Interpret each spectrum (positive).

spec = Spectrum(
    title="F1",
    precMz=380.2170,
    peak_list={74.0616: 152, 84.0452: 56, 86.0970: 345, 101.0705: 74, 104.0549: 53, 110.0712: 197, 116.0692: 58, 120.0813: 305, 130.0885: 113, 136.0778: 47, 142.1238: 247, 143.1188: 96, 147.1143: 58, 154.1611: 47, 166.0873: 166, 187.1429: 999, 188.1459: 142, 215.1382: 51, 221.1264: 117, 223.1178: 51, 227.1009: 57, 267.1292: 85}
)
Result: Composition C19H30N3O5+; not identified further. This scan alone may not settle the call. Eluted at 3.9 min.

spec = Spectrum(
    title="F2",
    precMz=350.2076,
    peak_list={70.0669: 82, 84.0460: 66, 84.0811: (89, "C5H10N+"), 86.0975: 999, 110.0717: (75, "C5H8N3+"), 120.0805: (629, "C8H10N+"), 121.0842: 75, 130.0888: 70, 136.0714: (79, "C3H10N3O3+"), 149.0613: 70, 156.0762: (58, "C6H10N3O2+"), 157.1333: (634, "C8H17N2O+"), 166.0857: (146, "C9H12NO2+"), 177.0546: (75, "C10H9O3+"), 192.0978: (96, "C6H14N3O4+"), 201.1265: 70, 211.0917: 61, 211.1495: 63, 248.1413: 72, 279.1678: 69, 306.2184: (63, "C17H28N3O2+ (CO2 lost)"), 333.0175: 60}
)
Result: Composition C18H28N3O4+; not identified further. Eluted at 3.9 min.

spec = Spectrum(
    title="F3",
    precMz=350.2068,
    peak_list={86.0969: (703, "C5H12N+"), 103.0545: 39, 110.0713: (82, "C5H8N3+"), 120.0804: (999, "C8H10N+"), 121.0643: 38, 121.0839: 107, 130.0651: (177, "C9H8N+"), 146.0565: (57, "C4H8N3O3+"), 157.1346: (669, "C8H17N2O+"), 158.1350: 45, 159.0930: 48, 166.0851: 99, 170.0610: (44, "C11H8NO+"), 188.0696: 191, 192.0984: 38, 203.1364: 44, 279.1689: 42, 350.2043: (40, "precursor")}
)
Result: [M+H]+ of C18H27N3O4; a weak lead is Ala-Leu-Phe, CC(C)CC(NC(=O)C(C)N)C(=O)NC(Cc1ccccc1)C(=O)O or something close to it. Eluted at 4.0 min.
Structure candidates for C18H27N3O4 [M+H]+, most likely first: 0.06 Ala-Leu-Phe, CC(C)CC(NC(=O)C(C)N)C(=O)NC(Cc1ccccc1)C(=O)O; 0.05 Ala-Ile-Phe, CCC(C)C(NC(=O)C(C)N)C(=O)NC(Cc1ccccc1)C(=O)O; 0.05 Ala-Phe-Leu, CC(C)CC(NC(=O)C(Cc1ccccc1)NC(=O)C(C)N)C(=O)O; 0.04 Leu-Ala-Phe, CC(C)CC(N)C(=O)NC(C)C(=O)NC(Cc1ccccc1)C(=O)O; 0.80 not listed

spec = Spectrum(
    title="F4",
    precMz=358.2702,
    peak_list={69.0681: 25, 70.0662: 40, 84.0825: 37, 86.0971: (999, "C5H12N+"), 87.1002: 73, 110.0720: (53, "C5H8N3+"), 120.0787: 64, 130.0868: (56, "C6H12NO2+"), 132.1029: 28, 136.0757: 25, 199.1799: (385, "C11H23N2O+"), 200.1813: 35, 227.1762: (65, "C12H23N2O2+"), 245.1863: (170, "C12H25N2O3+"), 246.1903: 42, 283.0890: 25, 297.1217: 30, 313.1538: 68}
)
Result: C18H36N3O4+; most likely C18H35N3O4 as [M+H]+. No structure assigned. Eluted at 4.0 min.
Structure candidates for C18H35N3O4 [M+H]+, most likely first: 0.15 Leu-leu-leu, CC(C)CC(N)C(=O)NC(CC(C)C)C(=O)NC(CC(C)C)C(=O)O; 0.04 Ile-Ile-Ile, CCC(C)C(N)C(=O)NC(C(=O)NC(C(=O)O)C(C)CC)C(C)CC; 0.81 not listed

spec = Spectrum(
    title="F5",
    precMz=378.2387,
    peak_list={70.0677: 126, 72.0816: (182, "C4H10N+"), 84.0828: 47, 86.0967: (775, "C5H12N+"), 87.1004: 55, 120.0810: (999, "C8H10N+"), 121.0842: 65, 136.0730: 51, 143.1187: (48, "C7H15N2O+"), 166.0853: 125, 172.1158: 110, 176.1079: (124, "C11H14NO+"), 185.1653: (379, "C10H21N2O+"), 187.1454: 51, 217.1346: (131, "C13H17N2O+"), 221.1291: (52, "C12H17N2O2+"), 229.1557: (46, "C11H21N2O3+"), 233.1630: 134, 265.1522: 92, 279.1693: 61, 327.1011: 46, 378.2411: (50, "precursor")}
)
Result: [M+H]+ of C20H31N3O4; a weak lead is Val-Ile-Phe, CCC(C)C(NC(=O)C(N)C(C)C)C(=O)NC(Cc1ccccc1)C(=O)O or something close to it. Class: Polypeptides. Eluted at 4.0 min.
Structure candidates for C20H31N3O4 [M+H]+, most likely first: 0.19 Val-Leu-Phe, CC(C)CC(NC(=O)C(N)C(C)C)C(=O)NC(Cc1ccccc1)C(=O)O; 0.08 Val-Ile-Phe, CCC(C)C(NC(=O)C(N)C(C)C)C(=O)NC(Cc1ccccc1)C(=O)O; 0.73 not listed

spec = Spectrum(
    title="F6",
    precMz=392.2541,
    peak_list={86.0970: (999, "C5H12N+"), 87.1021: 83, 103.0524: 68, 105.0676: 47, 120.0808: (849, "C8H10N+"), 130.0653: (59, "C9H8N+"), 132.0819: 97, 139.0509: (48, "C6H7N2O2+"), 159.0899: 109, 159.1172: (88, "C12H15+"), 166.0839: 131, 177.0968: 48, 183.1173: (59, "C14H15+"), 199.1796: 330, 227.1164: 47, 233.1637: 145, 234.1544: 53, 253.0831: 52, 279.1700: (258, "C15H23N2O3+"), 355.0698: 88, 377.2775: 86}
)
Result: C21H34N3O4+; most likely C21H33N3O4 as [M+H]+. No structure assigned. This scan alone may not settle the call. Eluted at 4.3 min.

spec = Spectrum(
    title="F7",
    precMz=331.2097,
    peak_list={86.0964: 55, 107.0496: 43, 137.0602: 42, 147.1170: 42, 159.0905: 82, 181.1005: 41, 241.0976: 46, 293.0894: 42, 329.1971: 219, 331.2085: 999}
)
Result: By mass alone: 147.1170 C11H15+, 107.0496 C7H7O+, 86.0964 C5H12N+. Eluted at 4.4 min.

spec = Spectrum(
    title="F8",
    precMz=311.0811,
    peak_list={92.0499: (235, "C6H6N+ (piece *c1ccc(N)cc1)"), 108.0445: (387, "C6H6NO+"), 120.0559: 22, 125.0583: 31, 127.0507: 34, 141.0529: 39, 154.0608: (117, "C6H8N3O2+ (piece *Nc1cc(OC)nc(OC)n1)"), 155.0683: 73, 156.0113: (426, "C6H6NO2S+ (piece *S(=O)(=O)c1ccc(N)cc1)"), 156.0769: (999, "C6H10N3O2+ (piece *Nc1cc(OC)nc(OC)n1)"), 157.0138: 28, 157.0796: 66, 173.0582: 63, 218.0235: (86, "C6H8N3O4S+ (piece *S(=O)(=O)Nc1cc(OC)nc(OC)n1)"), 230.0807: 53, 245.1029: (105, "C12H13N4O2+ (H2O2S lost)"), 311.0806: (201, "precursor")}
)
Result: [M+H]+ of C12H14N4O4S, probably Sulfadimethoxine, COc1cc(NS(=O)(=O)c2ccc(N)cc2)nc(OC)n1. Class: Benzene and substituted derivatives. Eluted at 4.5 min.
Structure candidates for C12H14N4O4S [M+H]+, most likely first: 0.79 Sulfadimethoxine, COc1cc(NS(=O)(=O)c2ccc(N)cc2)nc(OC)n1; 0.09 sulphamoprine, COc1cc(OC)nc(NS(=O)(=O)c2ccc(N)cc2)n1; 0.05 Sulfadoxine, COc1ncnc(NS(=O)(=O)c2ccc(N)cc2)c1OC; 0.07 not listed

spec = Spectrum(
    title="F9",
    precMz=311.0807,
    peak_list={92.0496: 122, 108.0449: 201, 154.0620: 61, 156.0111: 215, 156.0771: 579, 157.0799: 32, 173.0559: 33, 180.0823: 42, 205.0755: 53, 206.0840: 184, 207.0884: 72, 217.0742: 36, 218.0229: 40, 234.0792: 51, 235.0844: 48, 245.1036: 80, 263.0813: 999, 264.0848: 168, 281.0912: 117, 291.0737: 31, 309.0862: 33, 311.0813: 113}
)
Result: Composition C12H15N4O4S+; not identified further. Eluted at 4.7 min.

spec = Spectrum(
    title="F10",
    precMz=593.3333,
    peak_list={343.1656: (999, "C19H23N2O4+"), 344.1720: (844, "C19H24N2O4+•"), 345.1759: 174, 346.1789: 23, 466.2340: (50, "C26H32N3O5+"), 467.2411: 45, 468.2493: (174, "C26H34N3O5+"), 469.2555: (138, "C26H35N3O5+•"), 470.2622: 61, 591.3174: 133, 593.3336: (274, "precursor")}
)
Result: C33H45N4O6+; most likely C33H44N4O6 as [M+H]+. No structure assigned. Class: Tetrapyrroles and derivatives. Eluted at 4.7 min.
Structure candidates for C33H44N4O6 [M+H]+, most likely first: 0.12 CCC1=C(C)C(=O)NC1CC1=NC(=Cc2[nH]c(CC3NC(=O)C(CC)C3C)c(C)c2CCC(=O)O)C(CCC(=O)O)=C1C (in silico); 0.04 CCC=C(C)C(Cc1[nH]c(C=C2N=C(CC3NC(=O)C(C)=C3CC)C(C)=C2CCC(=O)O)c(CCC(=O)O)c1C)NC=O; 0.84 not listed

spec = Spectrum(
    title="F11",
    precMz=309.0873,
    peak_list={108.0435: 26, 156.0106: 40, 156.0770: 99, 180.0790: 24, 193.0757: 25, 204.0684: 22, 205.0766: (62, "C14H9N2+"), 206.0840: (184, "C14H10N2+•"), 207.0901: 84, 217.0771: 37, 232.0633: 40, 234.0795: 30, 235.0851: 63, 263.0818: (999, "C16H11N2O2+ (CH2O2 lost)"), 264.0850: 117, 265.0832: 31, 281.0928: (105, "C16H13N2O3+ (CO lost)"), 282.1011: 21, 291.0760: 35, 309.0874: (27, "precursor")}
)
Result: [M+H]+ of C17H12N2O4, probably Flazin, O=C(O)c1cc2c([nH]c3ccccc32)c(-c2ccc(CO)o2)n1. Class: Harmala alkaloids. Eluted at 4.7 min.
Structure candidates for C17H12N2O4 [M+H]+, most likely first: 0.80 Flazin, O=C(O)c1cc2c([nH]c3ccccc32)c(-c2ccc(CO)o2)n1; 0.20 not listed

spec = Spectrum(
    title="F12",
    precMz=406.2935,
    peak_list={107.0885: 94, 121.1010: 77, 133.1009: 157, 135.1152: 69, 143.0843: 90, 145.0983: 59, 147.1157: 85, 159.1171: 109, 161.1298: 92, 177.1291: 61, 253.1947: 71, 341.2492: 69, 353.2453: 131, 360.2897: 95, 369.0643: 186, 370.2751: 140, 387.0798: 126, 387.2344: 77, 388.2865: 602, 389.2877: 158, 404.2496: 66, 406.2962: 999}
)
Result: Tentative composition C24H40NO4+. This scan alone may not settle the call. Eluted at 4.7 min.

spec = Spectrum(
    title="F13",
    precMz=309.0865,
    peak_list={95.0867: 24, 107.0846: 22, 137.0579: 25, 156.0125: 25, 156.0724: 30, 180.0803: 21, 195.0640: 30, 204.0679: 25, 205.0753: 27, 206.0822: 186, 207.0926: (50, "C14H11N2+"), 217.0753: 21, 234.0804: 24, 235.0862: (62, "C15H11N2O+ (C2H2O3 lost)"), 263.0811: (999, "C16H11N2O2+ (CH2O2 lost)"), 264.0848: 144, 281.0945: 94, 309.0857: (45, "precursor")}
)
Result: [M+H]+ of C17H12N2O4, probably Flazin, O=C(O)c1cc2c([nH]c3ccccc32)c(-c2ccc(CO)o2)n1. Eluted at 4.7 min.
Structure candidates for C17H12N2O4 [M+H]+, most likely first: 0.80 Flazin, O=C(O)c1cc2c([nH]c3ccccc32)c(-c2ccc(CO)o2)n1; 0.20 not listed

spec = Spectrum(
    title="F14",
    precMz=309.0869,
    peak_list={151.1110: 43, 156.0775: 69, 192.0726: 43, 206.0839: (173, "C14H10N2+•"), 207.0918: (132, "C14H11N2+"), 232.0667: 42, 234.0776: 37, 235.0866: (116, "C15H11N2O+ (C2H2O3 lost)"), 263.0817: (999, "C16H11N2O2+ (CH2O2 lost)"), 264.0814: 104, 275.1979: 36, 281.0942: 95, 290.2109: 140, 292.2341: 37, 309.0867: (51, "precursor")}
)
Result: [M+H]+ of C17H12N2O4, probably Flazin, O=C(O)c1cc2c([nH]c3ccccc32)c(-c2ccc(CO)o2)n1. Class: Harmala alkaloids. Eluted at 4.8 min.
Structure candidates for C17H12N2O4 [M+H]+, most likely first: 0.79 Flazin, O=C(O)c1cc2c([nH]c3ccccc32)c(-c2ccc(CO)o2)n1; 0.21 not listed

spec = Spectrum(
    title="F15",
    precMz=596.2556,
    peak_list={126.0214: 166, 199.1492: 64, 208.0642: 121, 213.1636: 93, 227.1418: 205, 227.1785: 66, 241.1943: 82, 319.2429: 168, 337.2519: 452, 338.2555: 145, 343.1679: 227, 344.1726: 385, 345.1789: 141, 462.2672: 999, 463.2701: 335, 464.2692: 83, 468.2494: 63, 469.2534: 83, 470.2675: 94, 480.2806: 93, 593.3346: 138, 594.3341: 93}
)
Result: Composition C26H46NO10S2+; not identified further. Eluted at 4.8 min.

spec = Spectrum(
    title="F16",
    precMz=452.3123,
    peak_list={95.0571: 33, 110.0714: (378, "C5H8N3+"), 111.0773: 39, 112.0862: (44, "C5H10N3+"), 137.0598: (34, "C8H9O2+"), 139.0534: (37, "C11H7+"), 144.1010: (113, "C7H14NO2+"), 145.1023: 55, 147.1178: (37, "C11H15+"), 156.0764: (240, "C6H10N3O2+"), 166.0864: (33, "C9H12NO2+"), 173.1387: 37, 253.1966: 38, 255.2127: 35, 271.2049: (34, "C19H27O+"), 405.1955: 34, 406.3055: (227, "C23H40N3O3+ (CH2O2 lost)"), 407.3162: 62, 413.2322: 38, 433.2662: 35, 450.3026: 40, 452.3118: (999, "precursor")}
)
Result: C24H42N3O5+; most likely C24H41N3O5 as [M+H]+. No structure assigned. Class: Carboxylic acids and derivatives. Eluted at 4.9 min.
Structure candidates for C24H41N3O5 [M+H]+, most likely first: 0.12 O=C(O)CCCCCCCCCCCCCCCCC(=O)NC(Cc1cnc[nH]1)C(=O)O (in silico); 0.04 O=C(CCCCCCCC1OC1CCCCCCCCO)NC(Cc1cnc[nH]1)C(=O)O (in silico); 0.84 not listed

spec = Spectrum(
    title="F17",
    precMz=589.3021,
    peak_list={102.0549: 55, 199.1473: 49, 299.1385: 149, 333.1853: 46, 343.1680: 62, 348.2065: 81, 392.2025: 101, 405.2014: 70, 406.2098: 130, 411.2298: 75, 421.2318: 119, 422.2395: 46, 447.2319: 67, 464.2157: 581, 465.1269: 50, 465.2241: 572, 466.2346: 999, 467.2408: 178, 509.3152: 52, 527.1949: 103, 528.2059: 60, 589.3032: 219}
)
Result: C33H41N4O6+; most likely C33H40N4O6 as [M+H]+. No structure assigned. Eluted at 5.2 min.

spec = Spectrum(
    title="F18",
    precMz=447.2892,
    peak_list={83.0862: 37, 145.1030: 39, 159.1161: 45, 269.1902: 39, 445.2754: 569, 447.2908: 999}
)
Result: Formula candidates: C30H39O3+, score 0.69. Assuming C30H39O3+: fragments: 269.1902 C19H25O+, 159.1161 C12H15+, 83.0862 C6H11+. Eluted at 5.2 min.

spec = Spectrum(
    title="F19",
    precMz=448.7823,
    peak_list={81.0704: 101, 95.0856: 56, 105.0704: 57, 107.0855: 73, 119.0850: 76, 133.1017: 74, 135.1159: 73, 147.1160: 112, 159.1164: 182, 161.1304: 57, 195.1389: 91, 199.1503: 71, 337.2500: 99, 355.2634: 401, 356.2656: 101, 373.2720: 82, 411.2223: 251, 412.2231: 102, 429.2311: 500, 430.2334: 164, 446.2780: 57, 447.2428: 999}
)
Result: By mass alone: 159.1164 C12H15+, 133.1017 C10H13+, 119.0850 C9H11+, 107.0855 C8H11+, 105.0704 C8H9+, 95.0856 C7H11+, 81.0704 C6H9+. Eluted at 5.4 min.

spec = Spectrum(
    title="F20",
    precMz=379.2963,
    peak_list={81.0719: 145, 109.1013: (136, "C8H13+"), 123.1163: (187, "C9H15+"), 147.0805: (375, "C10H11O+"), 151.0760: (207, "C9H11O2+"), 157.1003: (152, "C12H13+"), 163.0748: (369, "C10H11O2+"), 171.1166: (169, "C13H15+"), 175.0738: 231, 175.1116: (165, "C12H15O+"), 203.1088: 143, 227.1794: 210, 245.1906: (351, "C17H25O+"), 255.1755: 186, 273.1836: 315, 290.2121: (146, "C18H28NO2+ (C4H11NO lost)"), 341.2444: 123, 344.2578: (999, "C22H34NO2+ (H2O + NH3 lost)"), 345.2635: 142, 361.2851: (756, "C22H37N2O2+ (H2O lost)"), 362.2873: 244, 379.2937: (225, "precursor")}
)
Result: Tentative composition C22H39N2O3+. Eluted at 5.4 min.

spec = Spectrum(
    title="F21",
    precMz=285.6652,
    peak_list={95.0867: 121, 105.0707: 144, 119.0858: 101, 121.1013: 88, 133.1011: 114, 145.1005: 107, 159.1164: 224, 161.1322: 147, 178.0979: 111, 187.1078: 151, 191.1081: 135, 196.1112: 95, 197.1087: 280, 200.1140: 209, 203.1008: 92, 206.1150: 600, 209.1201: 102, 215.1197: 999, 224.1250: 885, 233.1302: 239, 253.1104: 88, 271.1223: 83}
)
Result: Unassigned. Eluted at 5.4 min.

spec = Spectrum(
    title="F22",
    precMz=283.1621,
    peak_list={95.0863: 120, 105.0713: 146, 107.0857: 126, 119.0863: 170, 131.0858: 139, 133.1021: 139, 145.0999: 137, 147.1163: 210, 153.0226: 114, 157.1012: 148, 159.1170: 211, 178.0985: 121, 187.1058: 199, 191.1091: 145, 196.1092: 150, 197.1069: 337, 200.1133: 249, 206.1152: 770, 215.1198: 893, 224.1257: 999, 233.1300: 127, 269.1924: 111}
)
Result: Unassigned. Eluted at 5.4 min.

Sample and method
Organism: Mus musculus
Mass spectrometer: maXis
Preparation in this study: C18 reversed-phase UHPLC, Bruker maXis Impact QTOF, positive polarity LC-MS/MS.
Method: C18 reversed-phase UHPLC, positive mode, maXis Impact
Title: SEED - Role of type I and type II natural killer T (NKT) cells in NASH (Non-alcoholic steatohepatitis)
Tags: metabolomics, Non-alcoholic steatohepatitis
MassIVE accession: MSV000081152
